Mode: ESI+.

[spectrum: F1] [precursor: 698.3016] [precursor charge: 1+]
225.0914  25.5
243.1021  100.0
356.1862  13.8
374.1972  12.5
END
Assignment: Mass differences fit C12H20O10 to 374.1972. Tentative formulas, best first: C33H48NO15+ (96% of fragment height); C26H53NO18P+ (96% of fragment height). The first would be C33H44O15 as [M+NH4]+. Assuming C33H48NO15+: fragment formulas: 374.1972 C21H28NO5+, 356.1862 C21H26NO4+, 243.1021 C15H15O3+, 225.0914 C15H13O2+. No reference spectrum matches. Retention 5.7 min.

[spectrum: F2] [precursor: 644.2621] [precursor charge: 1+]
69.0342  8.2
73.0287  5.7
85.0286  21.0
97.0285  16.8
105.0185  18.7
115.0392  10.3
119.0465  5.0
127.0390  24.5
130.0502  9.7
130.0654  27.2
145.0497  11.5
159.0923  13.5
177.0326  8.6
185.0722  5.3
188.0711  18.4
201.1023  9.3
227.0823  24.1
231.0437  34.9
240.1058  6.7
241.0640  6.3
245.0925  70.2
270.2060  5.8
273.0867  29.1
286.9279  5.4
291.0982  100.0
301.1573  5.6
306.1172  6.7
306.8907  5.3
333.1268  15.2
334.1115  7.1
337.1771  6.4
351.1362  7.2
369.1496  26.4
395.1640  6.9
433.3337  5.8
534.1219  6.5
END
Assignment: Fragments with one fitting formula: 159.0923 C10H11N2+, 145.0497 C6H9O4+, 130.0654 C9H8N+, 130.0502 C5H8NO3+, 127.0390 C6H7O3+, 115.0392 C5H7O3+, 105.0185 C3H5O4+, 97.0285 C5H5O2+, 85.0286 C4H5O2+, 73.0287 C3H5O2+, 69.0342 C4H5O+. Commonly read as 130.0654 (indole methylene), though other structures fit. Formula: undetermined. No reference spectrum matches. Retention 5.2 min.

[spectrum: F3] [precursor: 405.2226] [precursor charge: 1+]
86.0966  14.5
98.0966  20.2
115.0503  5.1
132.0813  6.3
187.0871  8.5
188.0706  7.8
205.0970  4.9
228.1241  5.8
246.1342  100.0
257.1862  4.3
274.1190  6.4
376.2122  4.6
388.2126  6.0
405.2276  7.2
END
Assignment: Fragments with one fitting formula: 132.0813 C9H10N+, 115.0503 C4H7N2O2+, 98.0966 C6H12N+, 86.0966 C5H12N+. Tentative formulas, best first: C18H33N2O8+ (84% of fragment height). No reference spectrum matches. Retention 4.8 min.

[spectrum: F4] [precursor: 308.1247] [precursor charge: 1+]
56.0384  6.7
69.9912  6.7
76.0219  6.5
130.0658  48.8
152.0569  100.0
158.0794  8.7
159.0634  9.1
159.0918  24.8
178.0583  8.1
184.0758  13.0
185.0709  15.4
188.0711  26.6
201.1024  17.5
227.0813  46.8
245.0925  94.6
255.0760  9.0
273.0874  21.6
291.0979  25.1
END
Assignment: Ion formula C14H18N3O5+; adduct and structure open. Retention 5.2 min.
Peaks:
- 130.0658: C9H8N+
- 159.0918: C10H11N2+
- 184.0758: C12H10NO+
- 185.0709: C11H9N2O+
- 188.0711: C11H10NO2+
- 201.1024: C12H13N2O+
- 227.0813: C13H11N2O2+ (CH7NO3 lost)
- 245.0925: C13H13N2O3+ (CH5NO2 lost)
- 255.0760: C14H11N2O3+ (2 H2O + NH3 lost)
- 273.0874: C14H13N2O4+ (H2O + NH3 lost)
- 291.0979: C14H15N2O5+ (NH3 lost)

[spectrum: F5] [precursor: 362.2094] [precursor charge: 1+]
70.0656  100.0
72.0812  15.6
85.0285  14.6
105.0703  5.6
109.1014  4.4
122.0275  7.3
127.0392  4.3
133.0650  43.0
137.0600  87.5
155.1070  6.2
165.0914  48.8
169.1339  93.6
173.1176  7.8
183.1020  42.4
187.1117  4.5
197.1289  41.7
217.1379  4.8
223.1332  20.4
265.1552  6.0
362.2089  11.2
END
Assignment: Fragments with one fitting formula: 173.1176 C9H17O3+, 169.1339 C9H17N2O+, 165.0914 C10H13O2+, 155.1070 C9H15O2+, 105.0703 C8H9+, 85.0285 C4H5O2+, 72.0812 C4H10N+, 70.0656 C4H8N+. Commonly read as 70.0656 (proline immonium), though other structures fit. Formula: undetermined. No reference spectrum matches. Retention 3.8 min.

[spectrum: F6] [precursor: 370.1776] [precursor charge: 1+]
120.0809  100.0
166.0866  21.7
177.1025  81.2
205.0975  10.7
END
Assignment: [M+H]+ of C20H23N3O4; a weak lead is Gly-Phe-Phe, NCC(=O)NC(Cc1ccccc1)C(=O)NC(Cc1ccccc1)C(=O)O or something close to it. Retention 5.0 min.
Possible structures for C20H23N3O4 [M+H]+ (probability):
- Gly-Phe-Phe, NCC(=O)NC(Cc1ccccc1)C(=O)NC(Cc1ccccc1)C(=O)O 0.63
- Phe-Gly-Phe, NC(Cc1ccccc1)C(=O)NCC(=O)NC(Cc1ccccc1)C(=O)O 0.05
- something else 0.32
Peaks:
- 120.0809: C8H10N+
- 166.0866: C9H12NO2+
- 177.1025: C10H13N2O+
- 205.0975: C11H13N2O2+

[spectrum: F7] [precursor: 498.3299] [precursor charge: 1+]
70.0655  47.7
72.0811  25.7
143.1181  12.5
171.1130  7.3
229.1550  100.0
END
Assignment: [M+H]+ of C24H43N5O6; a weak lead is CCC(C)C(N)C(=O)NC(C(=O)N1CCCC1C(=O)NC(C(=O)NC(C)C(=O)O)C(C)C)C(C)C or something close to it. Retention 5.2 min.
Peaks:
- 70.0655: C4H8N+
- 72.0811: C4H10N+
- 143.1181: C7H15N2O+
- 171.1130: C8H15N2O2+
- 229.1550: C11H21N2O3+

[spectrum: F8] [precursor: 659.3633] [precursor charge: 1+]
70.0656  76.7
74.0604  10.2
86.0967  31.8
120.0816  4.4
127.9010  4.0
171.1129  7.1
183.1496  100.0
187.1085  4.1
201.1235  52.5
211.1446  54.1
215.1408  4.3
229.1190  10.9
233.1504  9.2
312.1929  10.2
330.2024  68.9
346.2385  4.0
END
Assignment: Ion formula probably C29H51N6O11+. This spectrum alone may not be enough to confirm it. Retention 4.3 min.
Peaks:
- 70.0656: C4H8N+
- 74.0604: C3H8NO+
- 86.0967: C5H12N+
- 120.0816: C8H10N+
- 171.1129: C8H15N2O2+
- 183.1496: C10H19N2O+
- 187.1085: C8H15N2O3+
- 201.1235: C9H17N2O3+
- 211.1446: C11H19N2O2+
- 312.1929: C15H26N3O4+
- 330.2024: C15H28N3O5+
- 346.2385: C21H32NO3+

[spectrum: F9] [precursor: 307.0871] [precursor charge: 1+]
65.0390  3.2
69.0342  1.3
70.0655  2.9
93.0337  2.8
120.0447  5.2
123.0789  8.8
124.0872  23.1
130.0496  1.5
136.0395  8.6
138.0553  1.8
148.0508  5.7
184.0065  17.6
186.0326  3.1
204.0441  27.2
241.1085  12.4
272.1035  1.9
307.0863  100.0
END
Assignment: Likely Cc1cc(C)nc(NS(=O)(=O)c2ccc(NC=O)cc2)n1 (C13H14N4O3S, [M+H]+). Retention 4.1 min.
Possible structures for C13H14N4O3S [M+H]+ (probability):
- Cc1cc(C)nc(NS(=O)(=O)c2ccc(NC=O)cc2)n1 0.73
- something else 0.27
Peaks:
- 65.0390: C5H5+
- 69.0342: C4H5O+
- 70.0655: C4H8N+
- 93.0337: C6H5O+
- 120.0447: C7H6NO+
- 123.0789: C6H9N3+•
- 124.0872: C6H10N3+
- 130.0496: C5H8NO3+
- 136.0395: C7H6NO2+
- 138.0553: C7H8NO2+
- 148.0508: C7H6N3O+
- 184.0065: C7H6NO3S+
- 186.0326: C6H8N3O2S+
- 204.0441: C6H10N3O3S+
- 241.1085: C13H13N4O+ (H2O2S lost)
- 307.0863: precursor

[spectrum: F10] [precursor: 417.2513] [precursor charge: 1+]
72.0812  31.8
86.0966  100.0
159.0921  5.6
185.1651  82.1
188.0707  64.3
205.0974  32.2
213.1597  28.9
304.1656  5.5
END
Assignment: [M+H]+ of C22H32N4O4; a weak lead is CCC(C)C(N)C(=O)NC(C(=O)NC(Cc1c[nH]c2ccccc12)C(=O)O)C(C)C or something close to it. Retention 5.0 min.
Possible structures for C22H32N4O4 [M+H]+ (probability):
- CCC(C)C(N)C(=O)NC(C(=O)NC(Cc1c[nH]c2ccccc12)C(=O)O)C(C)C 0.15
- CCC(C)C(NC(=O)C(N)C(C)C)C(=O)NC(Cc1c[nH]c2ccccc12)C(=O)O 0.08
- CC(C)CC(N)C(=O)NC(C(=O)NC(Cc1c[nH]c2ccccc12)C(=O)O)C(C)C 0.08
- something else 0.69
Peaks:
- 72.0812: C4H10N+
- 86.0966: C5H12N+
- 159.0921: C10H11N2+
- 185.1651: C10H21N2O+
- 188.0707: C11H10NO2+
- 205.0974: C11H13N2O2+
- 213.1597: C11H21N2O2+
- 304.1656: C16H22N3O3+

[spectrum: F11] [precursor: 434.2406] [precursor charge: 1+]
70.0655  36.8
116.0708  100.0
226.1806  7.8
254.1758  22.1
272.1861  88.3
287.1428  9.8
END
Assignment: Ion C20H36NO9+, likely [M+H]+ of C20H35NO9; structure open. Retention 5.5 min.
Peaks:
- 70.0655: C4H8N+
- 116.0708: C5H10NO2+
- 226.1806: C13H24NO2+
- 254.1758: C14H24NO3+
- 272.1861: C14H26NO4+

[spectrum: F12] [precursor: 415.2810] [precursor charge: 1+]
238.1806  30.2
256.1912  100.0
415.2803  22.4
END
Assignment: Tentative formulas, best first: C21H39N2O6+ (75% of fragment height). The first would be C21H38N2O6 as [M+H]+. Assuming C21H39N2O6+: peaks explained: 256.1912 C14H26NO3+, 238.1806 C14H24NO2+. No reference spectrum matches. Retention 5.9 min.

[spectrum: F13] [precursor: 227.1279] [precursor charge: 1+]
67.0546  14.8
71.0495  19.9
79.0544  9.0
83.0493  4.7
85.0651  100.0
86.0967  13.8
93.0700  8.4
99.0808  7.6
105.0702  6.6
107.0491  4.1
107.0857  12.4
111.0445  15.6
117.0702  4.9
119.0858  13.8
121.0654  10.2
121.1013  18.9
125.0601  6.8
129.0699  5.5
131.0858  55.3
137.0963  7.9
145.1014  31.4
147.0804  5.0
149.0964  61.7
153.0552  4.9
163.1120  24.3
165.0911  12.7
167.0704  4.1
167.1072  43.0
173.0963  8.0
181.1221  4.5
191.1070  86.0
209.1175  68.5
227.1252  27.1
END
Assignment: Mass differences fit H2O to 209.1175, 2 H2O to 191.1070, C2H4O2 to 167.1072, CH2O2 + H2O to 163.1120. Fragments with one fitting formula: 167.1072 C10H15O2+, 163.1120 C11H15O+, 149.0964 C10H13O+, 137.0963 C9H13O+, 125.0601 C7H9O2+, 121.1013 C9H13+, 121.0654 C8H9O+, 119.0858 C9H11+, 111.0445 C6H7O2+, 107.0857 C8H11+, 105.0702 C8H9+, 99.0808 C6H11O+, 93.0700 C7H9+, 86.0967 C5H12N+, 85.0651 C5H9O+, 79.0544 C6H7+, 71.0495 C4H7O+, 67.0546 C5H7+. Formula: undetermined. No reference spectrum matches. Retention 4.1 min.

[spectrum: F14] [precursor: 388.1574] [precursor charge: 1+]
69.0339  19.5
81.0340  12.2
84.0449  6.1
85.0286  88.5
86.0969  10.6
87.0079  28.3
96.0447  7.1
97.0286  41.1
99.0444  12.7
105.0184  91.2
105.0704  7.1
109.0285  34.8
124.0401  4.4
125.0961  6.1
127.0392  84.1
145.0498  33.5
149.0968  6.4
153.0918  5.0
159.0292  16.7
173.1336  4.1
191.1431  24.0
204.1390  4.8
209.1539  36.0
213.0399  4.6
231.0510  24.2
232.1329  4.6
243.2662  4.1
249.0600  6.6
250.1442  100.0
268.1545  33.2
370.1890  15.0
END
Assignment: Ion formula probably C15H27NNaO9+. Another ion of the same compound would help confirm this. Retention 5.6 min.
Peaks:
- 69.0339: C4H5O+
- 81.0340: C5H5O+
- 84.0449: C4H6NO+
- 85.0286: C4H5O2+
- 86.0969: C5H12N+
- 87.0079: C3H3O3+
- 96.0447: C5H6NO+
- 97.0286: C5H5O2+
- 99.0444: C5H7O2+
- 105.0184: C3H5O4+
- 105.0704: C8H9+
- 109.0285: C6H5O2+
- 124.0401: C6H6NO2+
- 125.0961: C8H13O+
- 127.0392: C6H7O3+
- 145.0498: C6H9O4+
- 149.0968: C10H13O+
- 153.0918: C9H13O2+
- 159.0292: C6H7O5+
- 173.1336: C13H17+
- 191.1431: C13H19O+
- 204.1390: C13H18NO+
- 209.1539: C13H21O2+
- 213.0399: C9H9O6+
- 231.0510: C9H11O7+
- 232.1329: C14H18NO2+
- 249.0600: C9H13O8+
- 250.1442: C14H20NO3+
- 268.1545: C14H22NO4+

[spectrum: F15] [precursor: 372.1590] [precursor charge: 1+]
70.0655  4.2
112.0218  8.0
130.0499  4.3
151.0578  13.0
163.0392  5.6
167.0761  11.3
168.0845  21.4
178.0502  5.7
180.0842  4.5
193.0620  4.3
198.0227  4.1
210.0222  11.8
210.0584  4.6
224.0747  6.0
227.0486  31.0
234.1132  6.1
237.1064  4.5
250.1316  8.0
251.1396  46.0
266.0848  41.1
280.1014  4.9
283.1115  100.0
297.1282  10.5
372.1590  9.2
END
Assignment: Tentative formulas, best first: C16H26N3O5S+ (97% of fragment height). The first would be C16H25N3O5S as [M+H]+. Assuming C16H26N3O5S+: peaks explained: 297.1282 C14H21N2O3S+, 283.1115 C13H19N2O3S+, 280.1014 C14H18NO3S+, 266.0848 C13H16NO3S+, 251.1396 C13H19N2O3+, 237.1064 C12H17N2OS+, 234.1132 C13H16NO3+, 227.0486 C9H11N2O3S+, 224.0747 C11H14NO2S+, 210.0584 C10H12NO2S+, 210.0222 C9H8NO3S+, 198.0227 C8H8NO3S+, 193.0620 C9H9N2O3+, 180.0842 C10H14NS+, 178.0502 C9H8NO3+, 168.0845 C9H14NS+, 163.0392 C9H7O3+, 151.0578 C9H11S+, 130.0499 C5H8NO3+, 112.0218 C5H6NS+, 70.0655 C4H8N+. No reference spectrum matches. Retention 4.5 min.

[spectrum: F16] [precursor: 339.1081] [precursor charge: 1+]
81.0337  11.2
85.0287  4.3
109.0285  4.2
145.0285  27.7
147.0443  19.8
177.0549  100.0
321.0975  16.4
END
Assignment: [M+H-H2O]+ of C16H20O9; a weak lead is HY-N2723, COc1cc(C=CC(=O)OCC2OC(O)C(O)C(O)C2O)ccc1O or something close to it. Retention 4.3 min.
Possible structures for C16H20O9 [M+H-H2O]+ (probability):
- HY-N2723, COc1cc(C=CC(=O)OCC2OC(O)C(O)C(O)C2O)ccc1O 0.19
- Feruloyl Hexoside, COc1cc(C=CC(=O)OC2OC(CO)C(O)C(O)C2O)ccc1O 0.14
- something else 0.67
Peaks:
- 81.0337: C5H5O+
- 85.0287: C4H5O2+
- 109.0285: C6H5O2+
- 145.0285: C9H5O2+
- 147.0443: C9H7O2+
- 177.0549: C10H9O3+
- 321.0975: C16H17O7+ (H2O lost)

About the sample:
MS platform: Q Exactive
Sample: material: Tomato; extract: methanol-water 1:1; method: reverse phase C18, positive ESI, Q Exactive
Dataset: Burger ingredients common human diet
